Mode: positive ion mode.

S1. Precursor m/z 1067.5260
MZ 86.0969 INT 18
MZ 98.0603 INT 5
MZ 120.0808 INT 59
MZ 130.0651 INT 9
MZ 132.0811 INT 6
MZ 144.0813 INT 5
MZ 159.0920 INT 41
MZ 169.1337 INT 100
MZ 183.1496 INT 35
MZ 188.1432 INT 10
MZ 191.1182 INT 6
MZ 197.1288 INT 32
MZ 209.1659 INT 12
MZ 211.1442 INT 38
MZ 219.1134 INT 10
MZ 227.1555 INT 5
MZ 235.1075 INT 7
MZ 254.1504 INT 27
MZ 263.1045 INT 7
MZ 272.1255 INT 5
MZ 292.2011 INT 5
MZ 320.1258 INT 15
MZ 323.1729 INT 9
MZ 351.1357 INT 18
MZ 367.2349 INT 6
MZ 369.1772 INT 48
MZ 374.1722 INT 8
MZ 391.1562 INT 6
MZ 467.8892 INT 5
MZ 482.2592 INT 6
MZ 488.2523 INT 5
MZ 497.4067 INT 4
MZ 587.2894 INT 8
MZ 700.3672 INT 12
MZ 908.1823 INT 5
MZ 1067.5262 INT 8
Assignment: Low-mass fragments fit 159.0920 C10H11N2+, 144.0813 C10H10N+, 132.0811 C9H10N+, 130.0651 C9H8N+, 120.0808 C8H10N+, 98.0603 C5H8NO+, 86.0969 C5H12N+. Often a marker: 159.0920 (tryptophan immonium), 120.0808 (phenylalanine immonium), 86.0969 (leucine or isoleucine immonium); isomers are possible. No confident formula. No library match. Observed at 347 s.

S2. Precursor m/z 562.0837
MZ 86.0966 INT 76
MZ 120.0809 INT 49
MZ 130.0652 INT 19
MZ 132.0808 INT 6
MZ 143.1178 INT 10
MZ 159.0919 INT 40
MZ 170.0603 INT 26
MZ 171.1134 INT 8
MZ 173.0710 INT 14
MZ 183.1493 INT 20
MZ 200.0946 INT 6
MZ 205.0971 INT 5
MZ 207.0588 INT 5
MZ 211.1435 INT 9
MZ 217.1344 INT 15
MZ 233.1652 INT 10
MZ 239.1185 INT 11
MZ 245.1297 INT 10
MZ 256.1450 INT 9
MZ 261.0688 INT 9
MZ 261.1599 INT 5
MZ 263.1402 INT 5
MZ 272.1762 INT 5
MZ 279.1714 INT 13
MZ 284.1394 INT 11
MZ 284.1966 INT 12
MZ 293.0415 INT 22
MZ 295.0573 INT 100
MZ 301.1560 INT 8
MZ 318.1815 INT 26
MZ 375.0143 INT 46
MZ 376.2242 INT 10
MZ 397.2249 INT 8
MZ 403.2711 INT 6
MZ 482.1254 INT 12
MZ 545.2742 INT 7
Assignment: Mass differences fit SO3 to 482.1254. Low-mass fragments fit 159.0919 C10H11N2+, 132.0808 C9H10N+, 130.0652 C9H8N+, 120.0809 C8H10N+, 86.0966 C5H12N+. Often a marker: 159.0919 (tryptophan immonium), 130.0652 (indole methylene), 120.0809 (phenylalanine immonium); isomers are possible. Formula candidates: C16H26N3O15P2+, score 0.14. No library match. Observed at 348 s.

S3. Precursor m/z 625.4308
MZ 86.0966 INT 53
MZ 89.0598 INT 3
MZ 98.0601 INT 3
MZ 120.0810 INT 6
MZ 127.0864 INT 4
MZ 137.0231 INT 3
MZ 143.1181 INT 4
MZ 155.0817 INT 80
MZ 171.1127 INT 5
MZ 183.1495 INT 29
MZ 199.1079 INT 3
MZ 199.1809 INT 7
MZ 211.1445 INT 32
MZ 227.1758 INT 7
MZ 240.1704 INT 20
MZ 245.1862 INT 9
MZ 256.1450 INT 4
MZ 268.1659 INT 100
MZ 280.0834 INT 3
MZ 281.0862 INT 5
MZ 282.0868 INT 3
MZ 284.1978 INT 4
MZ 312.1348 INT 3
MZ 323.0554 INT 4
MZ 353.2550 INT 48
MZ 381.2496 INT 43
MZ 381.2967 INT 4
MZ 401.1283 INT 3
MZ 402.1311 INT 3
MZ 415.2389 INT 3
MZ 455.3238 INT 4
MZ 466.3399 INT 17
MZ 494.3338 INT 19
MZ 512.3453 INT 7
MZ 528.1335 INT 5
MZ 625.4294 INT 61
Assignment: C31H57N6O7+; most likely C31H56N6O7 as [M+H]+. No structure assigned. A better scan would help confirm this. Estimated probability 0.72. Observed at 342 s.
Peak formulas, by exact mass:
  86.0966: C5H12N+
  120.0810: C8H10N+
  127.0864: C6H11N2O+
  143.1181: C7H15N2O+
  155.0817: C7H11N2O2+
  171.1127: C8H15N2O2+
  183.1495: C10H19N2O+
  199.1809: C11H23N2O+
  211.1445: C11H19N2O2+
  227.1758: C12H23N2O2+
  240.1704: C12H22N3O2+
  245.1862: C12H25N2O3+
  268.1659: C13H22N3O3+
  381.2496: C19H33N4O4+
  466.3399: C24H44N5O4+
  494.3338: C25H44N5O5+
  512.3453: C25H46N5O6+
  625.4294: C31H57N6O7+ precursor

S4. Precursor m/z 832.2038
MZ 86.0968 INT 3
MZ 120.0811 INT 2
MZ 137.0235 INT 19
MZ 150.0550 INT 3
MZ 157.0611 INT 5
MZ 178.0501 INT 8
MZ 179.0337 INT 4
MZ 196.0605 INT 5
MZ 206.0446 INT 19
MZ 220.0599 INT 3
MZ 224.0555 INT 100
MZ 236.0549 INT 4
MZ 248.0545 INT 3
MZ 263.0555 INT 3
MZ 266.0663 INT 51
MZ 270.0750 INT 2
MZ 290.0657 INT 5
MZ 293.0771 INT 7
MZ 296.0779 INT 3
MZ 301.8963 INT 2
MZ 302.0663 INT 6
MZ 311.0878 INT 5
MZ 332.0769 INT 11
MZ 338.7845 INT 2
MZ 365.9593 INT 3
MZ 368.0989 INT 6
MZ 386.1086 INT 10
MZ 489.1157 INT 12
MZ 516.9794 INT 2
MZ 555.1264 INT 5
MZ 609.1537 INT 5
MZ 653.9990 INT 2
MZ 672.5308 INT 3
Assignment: C36H38N3O20+; most likely C36H37N3O20 as [M+H]+. No structure assigned. Estimated probability 0.74. Observed at 354 s.
Peak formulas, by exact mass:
  137.0235: C7H5O3+
  157.0611: C6H9N2O3+
  178.0501: C9H8NO3+
  179.0337: C9H7O4+
  196.0605: C9H10NO4+
  206.0446: C10H8NO4+
  224.0555: C10H10NO5+
  236.0549: C11H10NO5+
  266.0663: C12H12NO6+
  290.0657: C14H12NO6+
  293.0771: C13H13N2O6+
  302.0663: C15H12NO6+
  311.0878: C13H15N2O7+
  332.0769: C16H14NO7+
  368.0989: C16H18NO9+
  386.1086: C16H20NO10+
  489.1157: C22H21N2O11+
Chance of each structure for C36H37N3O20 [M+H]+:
  0.10 monoglucosyl-enterobactin, O=C(NC1COC(=O)C(NC(=O)c2cccc(O)c2O)COC(=O)C(NC(=O)c2cc(C3OC(CO)C(O)C(O)C3O)cc(O)c2O)COC1=O)c1cccc(O)c1O
  0.90 something else

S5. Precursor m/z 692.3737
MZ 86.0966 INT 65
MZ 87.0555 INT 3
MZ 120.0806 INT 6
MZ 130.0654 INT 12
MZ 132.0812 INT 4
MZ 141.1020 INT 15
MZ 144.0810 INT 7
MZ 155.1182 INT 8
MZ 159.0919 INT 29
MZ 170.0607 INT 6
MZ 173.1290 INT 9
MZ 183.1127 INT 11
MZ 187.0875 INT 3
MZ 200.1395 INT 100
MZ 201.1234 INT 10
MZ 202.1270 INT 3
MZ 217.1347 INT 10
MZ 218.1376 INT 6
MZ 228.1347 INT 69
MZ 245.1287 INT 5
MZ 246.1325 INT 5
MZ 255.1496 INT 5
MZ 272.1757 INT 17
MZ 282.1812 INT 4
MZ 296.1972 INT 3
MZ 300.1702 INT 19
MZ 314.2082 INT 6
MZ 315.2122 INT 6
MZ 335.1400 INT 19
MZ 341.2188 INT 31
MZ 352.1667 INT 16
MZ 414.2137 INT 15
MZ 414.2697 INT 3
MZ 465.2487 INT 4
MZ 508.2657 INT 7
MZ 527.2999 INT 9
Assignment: Best ion formula, uncertain: C31H50N9O9+. This spectrum alone may not be enough to confirm it. Estimated probability 0.54. Observed at 354 s.
Peak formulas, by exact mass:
  86.0966: C5H12N+
  120.0806: C8H10N+
  130.0654: C9H8N+
  132.0812: C9H10N+
  141.1020: C7H13N2O+
  144.0810: C10H10N+
  155.1182: C8H15N2O+
  159.0919: C10H11N2+
  170.0607: C11H8NO+
  173.1290: C8H17N2O2+
  183.1127: C9H15N2O2+
  200.1395: C9H18N3O2+
  201.1234: C9H17N2O3+
  217.1347: C13H17N2O+
  228.1347: C10H18N3O3+
  245.1287: C14H17N2O2+
  255.1496: C16H19N2O+
  272.1757: C16H22N3O+
  300.1702: C17H22N3O2+
  315.2122: C24H27+
  335.1400: C20H19N2O3+
  352.1667: C20H22N3O3+
  527.2999: C27H39N6O5+

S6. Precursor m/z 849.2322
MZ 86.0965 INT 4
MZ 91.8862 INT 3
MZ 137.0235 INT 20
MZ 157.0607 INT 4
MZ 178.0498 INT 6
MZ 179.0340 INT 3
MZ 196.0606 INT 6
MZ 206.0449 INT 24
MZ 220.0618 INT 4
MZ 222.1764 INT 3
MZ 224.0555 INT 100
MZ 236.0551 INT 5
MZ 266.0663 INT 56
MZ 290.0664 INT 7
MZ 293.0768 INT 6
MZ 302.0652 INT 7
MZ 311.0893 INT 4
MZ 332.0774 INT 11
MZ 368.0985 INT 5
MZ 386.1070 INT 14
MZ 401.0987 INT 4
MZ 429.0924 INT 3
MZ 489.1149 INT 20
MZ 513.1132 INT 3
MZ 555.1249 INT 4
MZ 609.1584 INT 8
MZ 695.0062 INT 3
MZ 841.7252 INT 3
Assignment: Best ion formula, uncertain: C36H41N4O20+. Estimated probability 0.61. Observed at 353 s.
Peak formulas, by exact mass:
  86.0965: C5H12N+
  137.0235: C7H5O3+
  178.0498: C9H8NO3+
  196.0606: C9H10NO4+
  206.0449: C10H8NO4+
  224.0555: C10H10NO5+
  236.0551: C11H10NO5+
  266.0663: C12H12NO6+
  290.0664: C14H12NO6+
  293.0768: C13H13N2O6+
  302.0652: C15H12NO6+
  311.0893: C13H15N2O7+
  332.0774: C16H14NO7+
  368.0985: C16H18NO9+
Chance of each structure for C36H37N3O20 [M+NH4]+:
  0.18 monoglucosyl-enterobactin, O=C(NC1COC(=O)C(NC(=O)c2cccc(O)c2O)COC(=O)C(NC(=O)c2cc(C3OC(CO)C(O)C(O)C3O)cc(O)c2O)COC1=O)c1cccc(O)c1O
  0.82 something else

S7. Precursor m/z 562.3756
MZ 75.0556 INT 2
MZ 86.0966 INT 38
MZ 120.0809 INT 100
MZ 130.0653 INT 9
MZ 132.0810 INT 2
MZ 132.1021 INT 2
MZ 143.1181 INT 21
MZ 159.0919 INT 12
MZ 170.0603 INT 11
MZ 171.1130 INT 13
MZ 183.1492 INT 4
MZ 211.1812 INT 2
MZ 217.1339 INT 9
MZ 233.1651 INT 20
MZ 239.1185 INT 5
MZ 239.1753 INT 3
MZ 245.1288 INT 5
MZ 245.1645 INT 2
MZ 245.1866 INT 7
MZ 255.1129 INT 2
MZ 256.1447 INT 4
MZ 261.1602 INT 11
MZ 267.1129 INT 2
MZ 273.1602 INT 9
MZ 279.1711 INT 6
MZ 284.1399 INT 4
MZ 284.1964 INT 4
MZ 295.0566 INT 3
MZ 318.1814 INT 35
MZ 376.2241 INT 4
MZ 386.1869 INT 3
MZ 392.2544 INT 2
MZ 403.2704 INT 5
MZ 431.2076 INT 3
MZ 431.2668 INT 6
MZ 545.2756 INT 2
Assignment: Low-mass fragments fit 159.0919 C10H11N2+, 143.1181 C7H15N2O+, 130.0653 C9H8N+, 120.0809 C8H10N+, 86.0966 C5H12N+. Often a marker: 120.0809 (phenylalanine immonium), 86.0966 (leucine or isoleucine immonium); isomers are possible. No confident formula. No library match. Observed at 350 s.

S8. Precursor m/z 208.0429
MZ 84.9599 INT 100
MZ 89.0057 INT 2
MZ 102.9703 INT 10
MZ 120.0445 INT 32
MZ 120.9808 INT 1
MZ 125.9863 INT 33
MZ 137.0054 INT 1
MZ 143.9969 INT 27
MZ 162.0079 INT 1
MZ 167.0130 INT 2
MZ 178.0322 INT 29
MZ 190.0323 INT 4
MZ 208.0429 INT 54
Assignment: Likely calcium adduct ion: CaC4H14N3O2S+. Estimated probability 0.56. Observed at 359 s.

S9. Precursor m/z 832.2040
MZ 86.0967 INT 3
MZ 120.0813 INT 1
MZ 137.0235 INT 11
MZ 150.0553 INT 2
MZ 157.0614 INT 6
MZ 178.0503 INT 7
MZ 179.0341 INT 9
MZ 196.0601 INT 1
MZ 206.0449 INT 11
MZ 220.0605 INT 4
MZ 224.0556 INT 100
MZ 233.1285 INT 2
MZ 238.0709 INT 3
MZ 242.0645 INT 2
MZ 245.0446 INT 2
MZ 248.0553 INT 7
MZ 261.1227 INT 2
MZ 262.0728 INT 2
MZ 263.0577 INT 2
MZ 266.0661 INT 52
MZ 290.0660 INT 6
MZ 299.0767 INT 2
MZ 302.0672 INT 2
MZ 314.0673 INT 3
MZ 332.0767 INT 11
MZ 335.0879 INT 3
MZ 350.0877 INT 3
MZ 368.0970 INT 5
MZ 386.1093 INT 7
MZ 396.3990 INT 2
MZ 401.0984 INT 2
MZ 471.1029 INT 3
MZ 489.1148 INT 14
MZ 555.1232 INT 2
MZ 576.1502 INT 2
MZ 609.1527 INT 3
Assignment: C36H38N3O20+; most likely C36H37N3O20 as [M+H]+. No structure assigned. Estimated probability 0.73. Observed at 348 s.
Peak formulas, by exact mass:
  137.0235: C7H5O3+
  157.0614: C6H9N2O3+
  178.0503: C9H8NO3+
  179.0341: C9H7O4+
  206.0449: C10H8NO4+
  220.0605: C11H10NO4+
  224.0556: C10H10NO5+
  248.0553: C12H10NO5+
  266.0661: C12H12NO6+
  290.0660: C14H12NO6+
  332.0767: C16H14NO7+
  368.0970: C16H18NO9+
  386.1093: C16H20NO10+
  489.1148: C22H21N2O11+
Chance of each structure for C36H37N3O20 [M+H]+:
  0.10 monoglucosyl-enterobactin, O=C(NC1COC(=O)C(NC(=O)c2cccc(O)c2O)COC(=O)C(NC(=O)c2cc(C3OC(CO)C(O)C(O)C3O)cc(O)c2O)COC1=O)c1cccc(O)c1O
  0.90 something else

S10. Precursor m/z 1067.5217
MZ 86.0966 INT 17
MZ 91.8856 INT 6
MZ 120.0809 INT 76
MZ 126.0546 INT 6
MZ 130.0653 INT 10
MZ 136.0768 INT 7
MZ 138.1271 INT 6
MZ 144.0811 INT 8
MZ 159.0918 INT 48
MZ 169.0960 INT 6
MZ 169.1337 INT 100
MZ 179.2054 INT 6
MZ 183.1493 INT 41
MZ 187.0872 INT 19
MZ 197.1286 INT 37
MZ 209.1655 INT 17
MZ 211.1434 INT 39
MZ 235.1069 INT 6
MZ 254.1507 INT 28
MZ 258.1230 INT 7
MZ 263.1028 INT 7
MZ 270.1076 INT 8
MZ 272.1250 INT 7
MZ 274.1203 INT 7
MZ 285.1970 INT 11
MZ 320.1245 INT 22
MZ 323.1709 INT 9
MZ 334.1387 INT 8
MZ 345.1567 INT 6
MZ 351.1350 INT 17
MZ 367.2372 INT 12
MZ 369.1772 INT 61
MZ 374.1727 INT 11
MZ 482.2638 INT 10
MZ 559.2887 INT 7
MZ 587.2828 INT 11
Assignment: Low-mass fragments fit 159.0918 C10H11N2+, 144.0811 C10H10N+, 138.1271 C9H16N+, 130.0653 C9H8N+, 120.0809 C8H10N+, 86.0966 C5H12N+. Often a marker: 159.0918 (tryptophan immonium), 120.0809 (phenylalanine immonium), 86.0966 (leucine or isoleucine immonium); isomers are possible. No confident formula. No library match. Observed at 347 s.

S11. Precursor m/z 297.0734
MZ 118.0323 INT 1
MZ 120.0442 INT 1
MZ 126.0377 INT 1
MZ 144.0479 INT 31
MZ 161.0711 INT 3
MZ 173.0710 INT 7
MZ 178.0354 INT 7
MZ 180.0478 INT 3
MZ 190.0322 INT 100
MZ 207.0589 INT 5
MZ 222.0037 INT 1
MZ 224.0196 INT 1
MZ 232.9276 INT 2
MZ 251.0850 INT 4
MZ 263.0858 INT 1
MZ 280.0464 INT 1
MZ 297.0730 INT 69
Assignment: Likely OCC1CSC(C2CSC(c3ccccc3O)=N2)N1 (C13H16N2O2S2, [M+H]+). Likely class: Phenols. Estimated probability 0.78. Observed at 361 s.
Peak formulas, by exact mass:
  144.0479: C6H10NOS+
  173.0710: C10H9N2O+
  178.0354: C6H12NOS2+
  190.0322: C10H8NOS+
  207.0589: C10H11N2OS+
  251.0850: C12H15N2O2S+
  297.0730: C13H17N2O2S2+ precursor
Chance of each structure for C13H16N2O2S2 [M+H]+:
  0.78 OCC1CSC(C2CSC(c3ccccc3O)=N2)N1
  0.22 something else

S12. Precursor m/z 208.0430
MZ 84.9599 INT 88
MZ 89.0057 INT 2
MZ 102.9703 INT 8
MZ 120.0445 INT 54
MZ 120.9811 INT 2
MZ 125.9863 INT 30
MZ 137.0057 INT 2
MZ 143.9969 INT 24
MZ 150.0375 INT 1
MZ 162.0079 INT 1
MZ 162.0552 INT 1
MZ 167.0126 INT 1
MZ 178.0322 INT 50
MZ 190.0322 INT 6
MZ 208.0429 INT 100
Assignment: C10H10NO2S+; most likely C10H9NO2S as [M+H]+. No structure assigned. Observed at 353 s.

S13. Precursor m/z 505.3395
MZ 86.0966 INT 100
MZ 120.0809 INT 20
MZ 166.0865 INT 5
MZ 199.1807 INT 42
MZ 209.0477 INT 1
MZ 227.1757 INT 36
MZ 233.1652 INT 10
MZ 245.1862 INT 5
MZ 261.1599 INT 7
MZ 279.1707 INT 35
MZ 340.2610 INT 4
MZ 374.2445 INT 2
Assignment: [M+H]+ of C27H44N4O5; a weak lead is CC(C)CC(N)C(=O)NC(CC(C)C)C(=O)NC(CC(C)C)C(=O)NC(Cc1ccccc1)C(=O)O or something close to it. Likely class: Polypeptides. Estimated probability 0.52. Observed at 339 s.
Peak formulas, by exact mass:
  86.0966: C5H12N+
  120.0809: C8H10N+
  166.0865: C9H12NO2+
  199.1807: C11H23N2O+
  227.1757: C12H23N2O2+
  233.1652: C14H21N2O+
  245.1862: C12H25N2O3+
  261.1599: C15H21N2O2+
  279.1707: C15H23N2O3+
Chance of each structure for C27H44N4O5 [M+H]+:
  0.16 CC(C)CC(N)C(=O)NC(CC(C)C)C(=O)NC(CC(C)C)C(=O)NC(Cc1ccccc1)C(=O)O
  0.06 CCC(C)C(N)C(=O)NC(C(=O)NC(C(=O)NC(Cc1ccccc1)C(=O)O)C(C)CC)C(C)CC
  0.78 something else

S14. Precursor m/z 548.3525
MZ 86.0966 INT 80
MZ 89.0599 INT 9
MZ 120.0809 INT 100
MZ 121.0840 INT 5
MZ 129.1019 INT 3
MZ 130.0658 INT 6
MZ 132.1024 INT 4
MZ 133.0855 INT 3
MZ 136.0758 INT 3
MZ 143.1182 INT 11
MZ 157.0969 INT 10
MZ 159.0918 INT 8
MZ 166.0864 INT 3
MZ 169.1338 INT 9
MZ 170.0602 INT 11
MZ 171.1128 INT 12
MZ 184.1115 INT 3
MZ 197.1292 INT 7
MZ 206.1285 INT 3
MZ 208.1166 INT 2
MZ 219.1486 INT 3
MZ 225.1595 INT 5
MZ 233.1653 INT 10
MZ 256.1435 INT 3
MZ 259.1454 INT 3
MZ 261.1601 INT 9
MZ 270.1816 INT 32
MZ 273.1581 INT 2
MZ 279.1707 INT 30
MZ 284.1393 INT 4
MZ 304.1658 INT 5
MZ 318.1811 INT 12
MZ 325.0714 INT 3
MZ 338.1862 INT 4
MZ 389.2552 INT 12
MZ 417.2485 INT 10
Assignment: Low-mass fragments fit 169.1338 C9H17N2O+, 159.0918 C10H11N2+, 143.1182 C7H15N2O+, 130.0658 C9H8N+, 120.0809 C8H10N+, 89.0599 C4H9O2+, 86.0966 C5H12N+. Often a marker: 120.0809 (phenylalanine immonium), 86.0966 (leucine or isoleucine immonium); isomers are possible. Formula candidates: C30H50N3O4S+, score 0.24. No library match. Observed at 340 s.

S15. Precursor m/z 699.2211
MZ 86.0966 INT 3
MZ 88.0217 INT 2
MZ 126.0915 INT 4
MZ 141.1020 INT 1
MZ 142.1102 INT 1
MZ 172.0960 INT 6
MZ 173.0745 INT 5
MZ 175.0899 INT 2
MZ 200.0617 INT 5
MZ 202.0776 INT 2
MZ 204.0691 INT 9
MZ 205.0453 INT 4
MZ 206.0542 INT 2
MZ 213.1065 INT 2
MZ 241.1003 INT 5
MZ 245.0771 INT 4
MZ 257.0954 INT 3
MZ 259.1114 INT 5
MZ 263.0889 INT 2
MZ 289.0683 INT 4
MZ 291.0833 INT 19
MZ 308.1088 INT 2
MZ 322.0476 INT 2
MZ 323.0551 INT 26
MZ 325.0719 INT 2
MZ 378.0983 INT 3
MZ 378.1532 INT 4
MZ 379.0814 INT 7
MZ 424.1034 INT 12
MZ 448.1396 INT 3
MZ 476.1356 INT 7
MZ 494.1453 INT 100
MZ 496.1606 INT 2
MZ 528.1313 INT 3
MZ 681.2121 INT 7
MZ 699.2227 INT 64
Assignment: Formula candidates: C37H35N2O12+, score 0.39. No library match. Observed at 347 s.

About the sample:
Source: Escherichia coli
Instrument: Q Exactive
Strain: Nissle
Treatment: domoic acid
Method: chelomics
Material: culture extract
Study: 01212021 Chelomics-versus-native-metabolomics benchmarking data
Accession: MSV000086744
